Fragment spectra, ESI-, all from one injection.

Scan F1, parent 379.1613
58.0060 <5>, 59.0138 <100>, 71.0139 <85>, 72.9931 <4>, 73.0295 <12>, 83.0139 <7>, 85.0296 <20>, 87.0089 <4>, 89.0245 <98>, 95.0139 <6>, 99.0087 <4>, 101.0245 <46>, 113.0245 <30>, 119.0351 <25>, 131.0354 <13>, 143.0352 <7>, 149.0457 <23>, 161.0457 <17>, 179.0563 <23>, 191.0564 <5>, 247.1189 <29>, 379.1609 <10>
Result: Tentatively 3-Methyl-3-butenyl apiosyl-(1->6)-glucoside, C=C(C)CCOC1OC(COC2OCC(O)(CO)C2O)C(O)C(O)C1O or a related isomer (C16H28O10, [M-H]-). Class: Fatty Acyls. Confidence 0.51. Energy setting: 27.5.
Structure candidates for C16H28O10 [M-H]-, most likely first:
3-Methyl-3-butenyl apiosyl-(1->6)-glucoside, C=C(C)CCOC1OC(COC2OCC(O)(CO)C2O)C(O)C(O)C1O 0.10
something else 0.90
Peak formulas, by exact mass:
379.1609: precursor
247.1189: C11H19O6-
191.0564: C7H11O6-
179.0563: C6H11O6-
161.0457: C6H9O5-
149.0457: C5H9O5-
143.0352: C6H7O4-
131.0354: C5H7O4-
119.0351: C4H7O4-
113.0245: C5H5O3-
101.0245: C4H5O3-
99.0087: C4H3O3-
95.0139: C5H3O2-
89.0245: C3H5O3-
87.0089: C3H3O3-
85.0296: C4H5O2-
83.0139: C4H3O2-
73.0295: C3H5O2-
71.0139: C3H3O2-
59.0138: C2H3O2-

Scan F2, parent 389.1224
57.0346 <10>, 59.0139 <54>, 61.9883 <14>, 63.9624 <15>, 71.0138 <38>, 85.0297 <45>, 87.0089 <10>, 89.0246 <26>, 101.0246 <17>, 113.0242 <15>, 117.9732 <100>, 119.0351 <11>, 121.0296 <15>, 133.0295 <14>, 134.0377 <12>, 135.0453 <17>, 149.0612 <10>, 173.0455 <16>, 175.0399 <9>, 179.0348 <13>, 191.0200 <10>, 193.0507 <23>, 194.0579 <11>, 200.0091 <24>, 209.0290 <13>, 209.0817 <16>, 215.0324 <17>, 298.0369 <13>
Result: Fragments with one fitting formula: 119.0351 C4H7O4-, 113.0242 C5H5O3-, 101.0246 C4H5O3-, 89.0246 C3H5O3-, 87.0089 C3H3O3-, 85.0297 C4H5O2-, 71.0138 C3H3O2-, 59.0139 C2H3O2-, 57.0346 C3H5O-. Often a marker: 89.0246 (lactate); isomers are possible. No formula scored well. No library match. Energy setting: 27.5.

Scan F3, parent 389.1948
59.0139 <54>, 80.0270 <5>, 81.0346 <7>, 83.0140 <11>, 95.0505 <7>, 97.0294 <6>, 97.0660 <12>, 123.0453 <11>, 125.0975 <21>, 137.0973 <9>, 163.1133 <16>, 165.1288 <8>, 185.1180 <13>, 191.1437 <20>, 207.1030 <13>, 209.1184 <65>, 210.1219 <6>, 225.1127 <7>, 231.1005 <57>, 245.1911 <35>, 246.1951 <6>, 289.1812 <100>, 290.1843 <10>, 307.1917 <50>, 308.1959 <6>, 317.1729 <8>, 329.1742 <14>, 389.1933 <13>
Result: Precursor loses C2H4O2 to 329.1742. Fragments with one fitting formula: 165.1288 C11H17O-, 163.1133 C11H15O-, 137.0973 C9H13O-, 125.0975 C8H13O-, 123.0453 C7H7O2-, 97.0660 C6H9O-, 97.0294 C5H5O2-, 95.0505 C6H7O-, 83.0140 C4H3O2-, 81.0346 C5H5O-, 59.0139 C2H3O2-. No formula scored well. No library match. Energy setting: 27.5.

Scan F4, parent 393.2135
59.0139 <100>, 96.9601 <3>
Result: Fragments with one fitting formula: 59.0139 C2H3O2-. Ranked ion formulas (unconfirmed): C18H33O9- 0.67. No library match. Energy setting: 27.5.

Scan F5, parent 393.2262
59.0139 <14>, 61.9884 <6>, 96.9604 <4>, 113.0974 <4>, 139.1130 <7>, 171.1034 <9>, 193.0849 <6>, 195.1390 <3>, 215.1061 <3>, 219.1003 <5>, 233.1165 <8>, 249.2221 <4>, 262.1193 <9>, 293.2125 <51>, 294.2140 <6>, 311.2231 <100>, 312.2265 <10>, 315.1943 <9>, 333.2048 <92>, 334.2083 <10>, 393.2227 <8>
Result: Precursor loses C2H4O2 to 333.2048. Fragments with one fitting formula: 171.1034 C9H15O3-, 139.1130 C9H15O-, 59.0139 C2H3O2-. No formula scored well. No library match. Energy setting: 27.5.

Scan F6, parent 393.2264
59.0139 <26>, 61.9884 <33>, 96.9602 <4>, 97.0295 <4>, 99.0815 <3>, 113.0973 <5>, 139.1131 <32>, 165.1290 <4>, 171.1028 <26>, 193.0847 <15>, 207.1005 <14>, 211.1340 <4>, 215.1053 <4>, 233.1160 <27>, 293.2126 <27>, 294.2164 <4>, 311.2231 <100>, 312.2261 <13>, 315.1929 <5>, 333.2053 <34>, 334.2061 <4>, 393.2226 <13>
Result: Precursor loses C2H4O2 to 333.2053. Fragments with one fitting formula: 171.1028 C9H15O3-, 139.1131 C9H15O-, 113.0973 C7H13O-, 59.0139 C2H3O2-. No formula scored well. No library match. Energy setting: 27.5.

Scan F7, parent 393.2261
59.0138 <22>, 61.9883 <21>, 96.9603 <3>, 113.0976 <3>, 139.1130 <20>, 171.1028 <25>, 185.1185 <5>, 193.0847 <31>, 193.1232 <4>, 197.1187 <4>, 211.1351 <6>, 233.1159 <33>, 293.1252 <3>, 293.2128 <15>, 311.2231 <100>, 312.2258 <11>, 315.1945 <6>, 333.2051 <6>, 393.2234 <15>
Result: Fragments with one fitting formula: 171.1028 C9H15O3-, 139.1130 C9H15O-, 59.0138 C2H3O2-. No formula scored well. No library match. Energy setting: 27.5.

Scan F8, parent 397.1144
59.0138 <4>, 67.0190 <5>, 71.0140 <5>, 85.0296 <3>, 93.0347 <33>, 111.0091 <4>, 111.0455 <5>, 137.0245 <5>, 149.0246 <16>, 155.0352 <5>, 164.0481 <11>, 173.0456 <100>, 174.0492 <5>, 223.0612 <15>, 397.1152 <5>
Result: Tentatively 4-Sinapoylquinic acid, COc1cc(C=CC(=O)OC2C(O)CC(O)(C(=O)O)CC2O)cc(OC)c1O or a related isomer (C18H22O10, [M-H]-). Class: Organooxygen compounds. Confidence 0.52. Energy setting: 27.5.
Structure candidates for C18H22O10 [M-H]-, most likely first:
4-Sinapoylquinic acid, COc1cc(C=CC(=O)OC2C(O)CC(O)(C(=O)O)CC2O)cc(OC)c1O 0.30
3-O-sinapoylquinic acid, COc1cc(C=CC(=O)OC2CC(O)(C(=O)O)CC(O)C2O)cc(OC)c1O 0.08
something else 0.62
Peak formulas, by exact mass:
397.1152: precursor
223.0612: C11H11O5-
173.0456: C7H9O5-
164.0481: C9H8O3-•
155.0352: C7H7O4-
149.0246: C8H5O3-
137.0245: C7H5O3-
111.0455: C6H7O2-
111.0091: C5H3O3-
93.0347: C6H5O-
71.0140: C3H3O2-
67.0190: C4H3O-
59.0138: C2H3O2-

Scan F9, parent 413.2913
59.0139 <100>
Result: C23H41O6-; most likely C23H42O6 as [M-H]-. No structure assigned. Confidence 0.89. Energy setting: 27.5.
Peak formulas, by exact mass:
59.0139: C2H3O2-

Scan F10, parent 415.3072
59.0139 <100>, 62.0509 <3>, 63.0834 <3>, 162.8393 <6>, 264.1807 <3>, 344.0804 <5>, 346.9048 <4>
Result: C23H43O6-; most likely C23H44O6 as [M-H]-. No structure assigned. Confidence 0.82. Energy setting: 27.5.
Peak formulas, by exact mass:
59.0139: C2H3O2-

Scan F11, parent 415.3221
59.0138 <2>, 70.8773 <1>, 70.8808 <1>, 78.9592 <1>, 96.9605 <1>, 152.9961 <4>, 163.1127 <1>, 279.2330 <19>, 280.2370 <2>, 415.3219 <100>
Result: Tentative composition C27H43O3-. Confidence 0.57. Energy setting: 27.5.
Peak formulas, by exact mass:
415.3219: precursor
279.2330: C18H31O2-
59.0138: C2H3O2-

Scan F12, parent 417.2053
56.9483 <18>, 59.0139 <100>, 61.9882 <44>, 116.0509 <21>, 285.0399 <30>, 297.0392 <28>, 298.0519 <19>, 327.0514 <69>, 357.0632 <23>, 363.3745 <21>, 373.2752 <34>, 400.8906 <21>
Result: Fragments with one fitting formula: 116.0509 C8H6N-, 59.0139 C2H3O2-. No formula scored well. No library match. Energy setting: 27.5.

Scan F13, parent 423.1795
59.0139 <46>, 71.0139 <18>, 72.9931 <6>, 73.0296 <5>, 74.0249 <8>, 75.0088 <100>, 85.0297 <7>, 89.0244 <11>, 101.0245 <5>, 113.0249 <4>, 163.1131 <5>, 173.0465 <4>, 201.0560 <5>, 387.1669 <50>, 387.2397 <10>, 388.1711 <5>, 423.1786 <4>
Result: Ranked ion formulas (unconfirmed): C18H32O9P- 0.87. Top candidate: [M-H]- of C18H33O9P. If C18H32O9P-: main product ions: 201.0560 C12H9O3-, 163.1131 C11H15O-, 101.0245 C4H5O3-, 89.0244 C3H5O3-, 85.0297 C4H5O2-, 75.0088 C2H3O3-, 73.0296 C3H5O2-, 72.9931 C2HO3-, 71.0139 C3H3O2-, 59.0139 C2H3O2-. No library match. Energy setting: 27.5.

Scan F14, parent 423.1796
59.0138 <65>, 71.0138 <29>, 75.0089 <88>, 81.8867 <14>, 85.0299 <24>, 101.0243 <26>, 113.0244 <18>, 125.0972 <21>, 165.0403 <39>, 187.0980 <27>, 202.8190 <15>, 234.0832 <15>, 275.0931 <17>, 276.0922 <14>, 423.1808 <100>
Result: Ranked ion formulas (unconfirmed): C18H32O9P- 0.82. If C18H32O9P-: main product ions: 275.0931 C15H15O5-, 187.0980 C9H15O4-, 165.0403 C5H9O6-, 125.0972 C8H13O-, 113.0244 C5H5O3-, 101.0243 C4H5O3-, 85.0299 C4H5O2-, 75.0089 C2H3O3-, 71.0138 C3H3O2-, 59.0138 C2H3O2-. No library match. Energy setting: 27.5.

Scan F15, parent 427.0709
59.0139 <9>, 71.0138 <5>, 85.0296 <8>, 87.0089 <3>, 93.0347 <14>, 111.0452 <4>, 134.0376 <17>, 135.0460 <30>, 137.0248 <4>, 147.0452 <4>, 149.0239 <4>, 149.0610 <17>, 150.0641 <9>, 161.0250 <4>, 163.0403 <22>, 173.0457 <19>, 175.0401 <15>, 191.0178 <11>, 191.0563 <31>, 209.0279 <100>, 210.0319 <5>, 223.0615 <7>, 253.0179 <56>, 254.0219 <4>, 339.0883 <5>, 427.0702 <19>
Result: C18H19O10S-; most likely C18H20O10S as [M-H]-. No structure assigned. Confidence 0.89. Energy setting: 27.5.
Peak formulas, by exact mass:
427.0702: precursor
253.0179: C11H9O5S-
223.0615: C11H11O5-
209.0279: C10H9O3S-
191.0563: C7H11O6-
191.0178: C10H7O2S-
175.0401: C10H7O3-
173.0457: C7H9O5-
163.0403: C9H7O3-
149.0610: C9H9O2-
135.0460: C8H7O2-
134.0376: C8H6O2-•
93.0347: C6H5O-
85.0296: C4H5O2-
71.0138: C3H3O2-
59.0139: C2H3O2-

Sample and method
Study organism: Phyllostachys edulis
Mass spectrometer: Q Exactive
Data set: Reference metabolome of Phyllostachys edulis, several tissues, redundant spectra removed
